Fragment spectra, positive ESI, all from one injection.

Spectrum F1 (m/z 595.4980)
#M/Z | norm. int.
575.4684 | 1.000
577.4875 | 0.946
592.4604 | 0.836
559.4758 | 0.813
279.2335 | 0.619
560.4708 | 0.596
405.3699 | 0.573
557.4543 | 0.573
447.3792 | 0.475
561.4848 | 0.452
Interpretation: Tentative composition C36H67O6+. This scan alone may not settle the call. Retention 5.6 min.

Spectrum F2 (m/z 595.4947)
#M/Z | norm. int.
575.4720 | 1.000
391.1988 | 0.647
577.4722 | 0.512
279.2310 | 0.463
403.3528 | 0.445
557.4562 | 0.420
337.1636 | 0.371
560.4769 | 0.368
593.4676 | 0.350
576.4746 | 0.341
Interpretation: Tentative composition C36H67O6+. This scan alone may not settle the call. Retention 5.6 min.

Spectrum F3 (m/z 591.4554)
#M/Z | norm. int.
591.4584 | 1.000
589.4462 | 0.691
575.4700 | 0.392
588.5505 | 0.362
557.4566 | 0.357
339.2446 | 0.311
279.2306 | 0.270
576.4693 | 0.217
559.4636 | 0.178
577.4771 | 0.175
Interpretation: Tentative composition C36H63O6+. This scan alone may not settle the call. Retention 5.6 min.

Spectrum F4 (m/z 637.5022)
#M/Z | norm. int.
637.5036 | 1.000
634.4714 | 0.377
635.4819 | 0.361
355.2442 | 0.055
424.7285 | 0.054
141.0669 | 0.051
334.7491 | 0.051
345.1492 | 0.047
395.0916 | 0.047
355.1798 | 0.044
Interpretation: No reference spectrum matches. Tentative formulas, best first: C38H69O7+, score 0.34. Retention 5.7 min.

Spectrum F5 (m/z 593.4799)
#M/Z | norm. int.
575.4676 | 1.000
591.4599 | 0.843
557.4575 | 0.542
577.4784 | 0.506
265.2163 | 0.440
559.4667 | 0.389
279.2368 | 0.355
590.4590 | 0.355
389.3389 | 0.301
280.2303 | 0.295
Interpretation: Composition C36H65O6+; not identified further. This scan alone may not settle the call. Retention 5.6 min.

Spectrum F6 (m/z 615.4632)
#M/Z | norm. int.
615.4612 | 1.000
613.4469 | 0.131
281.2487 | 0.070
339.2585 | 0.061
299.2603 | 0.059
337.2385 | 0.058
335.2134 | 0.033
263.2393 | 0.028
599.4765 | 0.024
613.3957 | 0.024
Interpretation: Tentative composition C38H63O6+. This scan alone may not settle the call. Retention 5.6 min.

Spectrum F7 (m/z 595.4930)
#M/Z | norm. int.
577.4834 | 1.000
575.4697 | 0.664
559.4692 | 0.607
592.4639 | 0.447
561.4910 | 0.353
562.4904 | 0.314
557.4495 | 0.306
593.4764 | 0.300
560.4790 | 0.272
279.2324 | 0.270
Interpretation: Tentative composition C36H67O6+. Retention 5.6 min.

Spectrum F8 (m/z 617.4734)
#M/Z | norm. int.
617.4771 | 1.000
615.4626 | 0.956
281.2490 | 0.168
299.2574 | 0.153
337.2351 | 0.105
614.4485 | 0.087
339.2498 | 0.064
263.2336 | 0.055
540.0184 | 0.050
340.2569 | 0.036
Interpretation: Tentative composition C36H66NaO6+. This ion alone may not settle the call. Retention 5.7 min.

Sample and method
Organism or sample type: Homo sapiens
MS platform: maXis
Project: DrugMetabolism
